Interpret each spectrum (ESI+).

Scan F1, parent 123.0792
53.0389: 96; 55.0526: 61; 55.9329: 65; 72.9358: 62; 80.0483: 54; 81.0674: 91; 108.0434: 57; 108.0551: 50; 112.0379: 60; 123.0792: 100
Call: Ion formula C8H11O+; adduct and structure open. Some main peaks are unassigned, so the spectrum may be mixed. Observed at 28.9 min.

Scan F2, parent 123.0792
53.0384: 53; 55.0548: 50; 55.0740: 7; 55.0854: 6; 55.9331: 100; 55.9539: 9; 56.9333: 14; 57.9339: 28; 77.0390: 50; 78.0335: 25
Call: Ion formula probably C8H11O+. This scan alone may not settle the call. Some main peaks are unassigned, so the spectrum may be mixed. Observed at 28.9 min.

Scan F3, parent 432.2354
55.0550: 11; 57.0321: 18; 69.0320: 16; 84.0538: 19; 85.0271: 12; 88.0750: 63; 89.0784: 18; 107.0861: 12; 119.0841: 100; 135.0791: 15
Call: Ion formula probably C24H34NO6+. This scan alone may not settle the call. Observed at 28.4 min.
Peak formulas, by exact mass: 135.0791 C9H11O+; 119.0841 C9H11+; 85.0271 C4H5O2+; 69.0320 C4H5O+; 57.0321 C3H5O+

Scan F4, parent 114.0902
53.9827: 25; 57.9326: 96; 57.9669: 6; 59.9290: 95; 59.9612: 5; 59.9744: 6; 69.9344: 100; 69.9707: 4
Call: Ion formula probably C6H12NO+. Some main peaks are unassigned, so the spectrum may be mixed. Observed at 28.7 min.

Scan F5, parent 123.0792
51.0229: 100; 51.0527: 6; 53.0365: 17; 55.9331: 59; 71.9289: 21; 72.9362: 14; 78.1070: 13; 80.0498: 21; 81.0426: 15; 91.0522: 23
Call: C8H11O+; most likely C8H10O as [M+H]+. No structure assigned. Some main peaks are unassigned, so the spectrum may be mixed. Observed at 29.4 min.

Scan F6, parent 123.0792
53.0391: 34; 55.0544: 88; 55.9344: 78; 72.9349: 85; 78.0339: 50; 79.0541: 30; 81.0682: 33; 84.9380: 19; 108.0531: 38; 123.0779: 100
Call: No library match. Formula: undetermined. Precursor loses C2H2O to 81.0682. Fragments with one fitting formula: 79.0541 C6H7+, 78.0339 C5H4N+, 55.0544 C4H7+, 53.0391 C4H5+. Observed at 29.4 min.

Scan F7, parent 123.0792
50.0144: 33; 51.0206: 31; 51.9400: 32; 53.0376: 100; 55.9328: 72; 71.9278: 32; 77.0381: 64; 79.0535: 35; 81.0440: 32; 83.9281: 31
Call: C8H11O+; most likely C8H10O as [M+H]+. No structure assigned. Observed at 29.6 min.
Peak formulas, by exact mass: 79.0535 C6H7+ (loss of C2H4O); 77.0381 C6H5+ (loss of C2H6O); 53.0376 C4H5+ (loss of C4H6O); 50.0144 C4H2+•
Structure candidates for C8H10O [M+H]+, most likely first: 3,4-Xylenol, Cc1ccc(O)cc1C: 0.07; 2-Ethylphenol, CCc1ccccc1O: 0.04; other: 0.89

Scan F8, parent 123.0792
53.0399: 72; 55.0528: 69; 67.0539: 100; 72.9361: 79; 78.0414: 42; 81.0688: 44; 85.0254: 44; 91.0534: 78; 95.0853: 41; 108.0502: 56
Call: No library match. Formula: undetermined. Precursor loses CO to 95.0853, CH4O to 91.0534, C2H2O to 81.0688. Fragments with one fitting formula: 95.0853 C7H11+, 91.0534 C7H7+, 81.0688 C6H9+, 67.0539 C5H7+, 55.0528 C4H7+. Often a marker: 91.0534 (benzyl or tropylium); isomers are possible. Observed at 29.5 min.

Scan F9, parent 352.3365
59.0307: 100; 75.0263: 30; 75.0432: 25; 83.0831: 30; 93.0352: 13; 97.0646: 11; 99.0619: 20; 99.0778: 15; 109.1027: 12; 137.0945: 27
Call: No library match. Formula: undetermined. Fragments with one fitting formula: 97.0646 C6H9O+, 75.0432 C3H7O2+. Observed at 28.7 min.

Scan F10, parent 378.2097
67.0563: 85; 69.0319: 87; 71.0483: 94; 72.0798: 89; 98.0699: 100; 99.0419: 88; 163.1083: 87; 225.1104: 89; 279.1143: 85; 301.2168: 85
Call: Ion formula probably C17H32NO8+. Some main peaks are unassigned, so the spectrum may be mixed. Observed at 28.6 min.

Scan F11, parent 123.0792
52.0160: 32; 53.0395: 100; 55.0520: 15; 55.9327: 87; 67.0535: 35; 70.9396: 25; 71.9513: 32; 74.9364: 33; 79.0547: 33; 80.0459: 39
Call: C8H11O+; most likely C8H10O as [M+H]+. No structure assigned. Some main peaks are unassigned, so the spectrum may be mixed. Observed at 29.3 min.

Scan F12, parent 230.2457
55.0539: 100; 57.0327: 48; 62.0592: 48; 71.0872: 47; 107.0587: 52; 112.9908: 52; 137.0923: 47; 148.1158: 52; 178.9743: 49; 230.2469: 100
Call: Ion formula probably C14H32NO+. Some main peaks are unassigned, so the spectrum may be mixed. Observed at 29.3 min.

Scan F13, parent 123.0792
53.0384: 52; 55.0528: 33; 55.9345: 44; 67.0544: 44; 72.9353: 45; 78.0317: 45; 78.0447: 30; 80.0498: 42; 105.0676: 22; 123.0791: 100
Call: Ion formula C8H11O+; adduct and structure open. Some main peaks are unassigned, so the spectrum may be mixed. Observed at 28.6 min.

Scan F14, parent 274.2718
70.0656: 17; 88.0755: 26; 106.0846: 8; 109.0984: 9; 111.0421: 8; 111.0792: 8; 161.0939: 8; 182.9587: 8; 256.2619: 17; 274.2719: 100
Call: Ion formula C16H36NO2+; adduct and structure open. Observed at 29.1 min.
Peak formulas, by exact mass: 274.2719 precursor; 256.2619 C16H34NO+ (loss of H2O); 111.0792 C7H11O+; 106.0846 C4H12NO2+; 88.0755 C4H10NO+; 70.0656 C4H8N+
Structure candidates, most likely first: Palmitic acid, CCCCCCCCCCCCCCCC(=O)O as [M+NH4]+: 0.30; Lauryldiethanolamine, CCCCCCCCCCCCN(CCO)CCO as [M+H]+: 0.11; other: 0.59

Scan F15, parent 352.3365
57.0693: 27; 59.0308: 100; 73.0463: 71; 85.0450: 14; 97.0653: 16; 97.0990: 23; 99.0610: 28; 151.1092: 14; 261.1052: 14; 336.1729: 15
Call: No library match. Formula: undetermined. Fragments with one fitting formula: 57.0693 C4H9+. Observed at 29.1 min.

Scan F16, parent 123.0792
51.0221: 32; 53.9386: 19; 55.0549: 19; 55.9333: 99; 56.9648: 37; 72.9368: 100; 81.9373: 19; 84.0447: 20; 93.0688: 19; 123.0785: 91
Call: C8H11O+; most likely C8H10O as [M+H]+. No structure assigned. Some main peaks are unassigned, so the spectrum may be mixed. Observed at 29.0 min.

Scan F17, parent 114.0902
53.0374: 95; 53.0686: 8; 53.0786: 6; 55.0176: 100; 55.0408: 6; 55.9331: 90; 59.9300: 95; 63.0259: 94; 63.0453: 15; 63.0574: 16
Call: Ion formula C6H12NO+; adduct and structure open. Some main peaks are unassigned, so the spectrum may be mixed. Observed at 28.8 min.

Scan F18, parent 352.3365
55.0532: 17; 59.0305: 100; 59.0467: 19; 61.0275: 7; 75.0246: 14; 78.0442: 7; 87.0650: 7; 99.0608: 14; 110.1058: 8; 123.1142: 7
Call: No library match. Formula: undetermined. Fragments with one fitting formula: 61.0275 C2H5O2+, 55.0532 C4H7+. Observed at 29.2 min.

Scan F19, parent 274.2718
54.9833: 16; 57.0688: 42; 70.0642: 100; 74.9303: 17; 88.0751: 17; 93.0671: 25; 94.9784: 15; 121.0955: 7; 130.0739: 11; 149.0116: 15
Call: C16H36NO2+; most likely C16H35NO2 as [M+H]+. No structure assigned. Likely class: Fatty Acyls. Observed at 28.9 min.
Peak formulas, by exact mass: 88.0751 C4H10NO+; 70.0642 C4H8N+; 57.0688 C4H9+
Structure candidates, most likely first: Lauryldiethanolamine, CCCCCCCCCCCCN(CCO)CCO as [M+H]+: 0.44; Ethyl myristate, CCCCCCCCCCCCCC(=O)OCC as [M+NH4]+: 0.06; other: 0.50

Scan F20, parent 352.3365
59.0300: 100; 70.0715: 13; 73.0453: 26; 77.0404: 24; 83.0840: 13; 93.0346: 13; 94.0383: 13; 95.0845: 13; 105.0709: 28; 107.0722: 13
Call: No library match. Formula: undetermined. Fragments with one fitting formula: 95.0845 C7H11+, 83.0840 C6H11+. Observed at 29.4 min.

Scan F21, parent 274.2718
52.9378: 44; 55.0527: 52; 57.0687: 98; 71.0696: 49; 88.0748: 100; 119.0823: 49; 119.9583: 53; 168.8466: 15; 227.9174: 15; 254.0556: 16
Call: Ion formula C16H36NO2+; adduct and structure open. Observed at 29.1 min.
Peak formulas, by exact mass: 88.0748 C4H10NO+; 57.0687 C4H9+; 55.0527 C4H7+
Structure candidates, most likely first: Palmitic acid, CCCCCCCCCCCCCCCC(=O)O as [M+NH4]+: 0.30; Lauryldiethanolamine, CCCCCCCCCCCCN(CCO)CCO as [M+H]+: 0.06; 9,13-dimethyltetradecanoic acid, CC(C)CCCC(C)CCCCCCCC(=O)O as [M+NH4]+: 0.05; other: 0.59

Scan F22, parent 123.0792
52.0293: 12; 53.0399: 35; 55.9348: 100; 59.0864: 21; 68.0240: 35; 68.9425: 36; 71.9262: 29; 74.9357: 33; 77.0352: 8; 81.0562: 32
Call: Ion formula C8H11O+; adduct and structure open. This scan alone may not settle the call. Some main peaks are unassigned, so the spectrum may be mixed. Observed at 29.0 min.

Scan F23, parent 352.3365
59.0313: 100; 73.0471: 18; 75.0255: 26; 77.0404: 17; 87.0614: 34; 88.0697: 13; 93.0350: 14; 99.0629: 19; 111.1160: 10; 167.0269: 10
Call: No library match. Formula: undetermined. Fragments with one fitting formula: 111.1160 C8H15+. Observed at 29.2 min.

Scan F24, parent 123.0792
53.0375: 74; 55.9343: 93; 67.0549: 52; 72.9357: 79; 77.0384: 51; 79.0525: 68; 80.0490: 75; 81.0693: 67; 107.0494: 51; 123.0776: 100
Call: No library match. Formula: undetermined. Precursor loses C2H2O to 81.0693, C2H6O to 77.0384. Fragments with one fitting formula: 81.0693 C6H9+, 80.0490 C5H6N+, 77.0384 C6H5+, 53.0375 C4H5+. Observed at 29.2 min.

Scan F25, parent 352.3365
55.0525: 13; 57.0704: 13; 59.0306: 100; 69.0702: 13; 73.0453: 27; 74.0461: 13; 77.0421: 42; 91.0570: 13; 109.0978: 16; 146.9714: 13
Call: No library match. Formula: undetermined. Fragments with one fitting formula: 69.0702 C5H9+, 57.0704 C4H9+. Observed at 29.1 min.

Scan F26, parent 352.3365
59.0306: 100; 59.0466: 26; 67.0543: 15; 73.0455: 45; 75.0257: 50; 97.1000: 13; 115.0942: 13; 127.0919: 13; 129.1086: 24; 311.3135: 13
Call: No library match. Formula: undetermined. Fragments with one fitting formula: 97.1000 C7H13+, 67.0543 C5H7+. Observed at 28.8 min.

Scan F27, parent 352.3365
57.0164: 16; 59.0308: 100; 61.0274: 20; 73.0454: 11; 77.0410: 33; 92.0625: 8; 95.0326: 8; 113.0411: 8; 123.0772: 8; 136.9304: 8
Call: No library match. Formula: undetermined. Fragments with one fitting formula: 61.0274 C2H5O2+. Observed at 28.7 min.

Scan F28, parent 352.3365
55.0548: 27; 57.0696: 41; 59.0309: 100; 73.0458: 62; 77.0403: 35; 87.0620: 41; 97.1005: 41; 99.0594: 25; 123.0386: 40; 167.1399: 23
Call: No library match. Formula: undetermined. Fragments with one fitting formula: 97.1005 C7H13+, 57.0696 C4H9+, 55.0548 C4H7+. Observed at 29.5 min.

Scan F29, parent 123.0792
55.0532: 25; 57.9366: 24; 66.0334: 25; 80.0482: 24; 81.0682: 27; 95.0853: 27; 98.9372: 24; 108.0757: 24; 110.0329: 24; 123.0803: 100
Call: Ion formula probably C8H11O+. Some main peaks are unassigned, so the spectrum may be mixed. Observed at 29.2 min.

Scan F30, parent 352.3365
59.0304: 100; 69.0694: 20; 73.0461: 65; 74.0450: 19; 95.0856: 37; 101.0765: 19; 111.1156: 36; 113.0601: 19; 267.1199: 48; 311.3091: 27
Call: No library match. Formula: undetermined. Fragments with one fitting formula: 111.1156 C8H15+, 95.0856 C7H11+, 69.0694 C5H9+. Observed at 29.4 min.

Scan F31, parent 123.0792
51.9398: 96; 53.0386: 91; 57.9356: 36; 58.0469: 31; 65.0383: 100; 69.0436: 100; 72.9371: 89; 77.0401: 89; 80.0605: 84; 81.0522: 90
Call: C8H11O+; most likely C8H10O as [M+H]+. No structure assigned. Observed at 29.5 min.

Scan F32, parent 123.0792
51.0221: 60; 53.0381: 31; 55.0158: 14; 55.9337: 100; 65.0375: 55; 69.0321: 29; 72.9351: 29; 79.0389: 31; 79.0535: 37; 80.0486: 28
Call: C8H11O+; most likely C8H10O as [M+H]+. No structure assigned. Observed at 28.6 min.
Peak formulas, by exact mass: 79.0535 C6H7+ (loss of C2H4O); 69.0321 C4H5O+ (loss of C4H6); 65.0375 C5H5+ (loss of C3H6O); 53.0381 C4H5+ (loss of C4H6O); 51.0221 C4H3+ (loss of C4H8O)
Structure candidates for C8H10O [M+H]+, most likely first: 3-Methylanisole, COc1cccc(C)c1: 0.11; 4-Methylanisole, COc1ccc(C)cc1: 0.07; other: 0.82

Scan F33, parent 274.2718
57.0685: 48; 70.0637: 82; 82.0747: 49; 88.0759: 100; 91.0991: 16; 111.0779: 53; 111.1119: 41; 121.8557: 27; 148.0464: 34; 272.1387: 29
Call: C16H36NO2+; most likely C16H35NO2 as [M+H]+. No structure assigned. Some main peaks are unassigned, so the spectrum may be mixed. Observed at 29.0 min.

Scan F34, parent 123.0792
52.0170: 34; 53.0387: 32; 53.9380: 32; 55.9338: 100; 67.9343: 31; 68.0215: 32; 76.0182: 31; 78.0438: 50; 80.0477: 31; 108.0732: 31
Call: C8H11O+; most likely C8H10O as [M+H]+. No structure assigned. Some main peaks are unassigned, so the spectrum may be mixed. Observed at 29.2 min.

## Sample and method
Source: Brachypodium distachyon and Pseudomonas fluorescens
Acquired on: 6520 Quadrupole Time-of-Flight LC/MS
Preparation in this study: Nutrient solution centrifuged, 1.6 mL dried and redissolved in 100 uL water; 20 uL injected on C18 (Hypersil Gold AQ) column, water/acetonitrile formic acid gradient, Agilent 6520 qTOF, positive mode, m/z 100-1500.
Material: plant growth solution
Strain: Bd21 and SBW25
Title: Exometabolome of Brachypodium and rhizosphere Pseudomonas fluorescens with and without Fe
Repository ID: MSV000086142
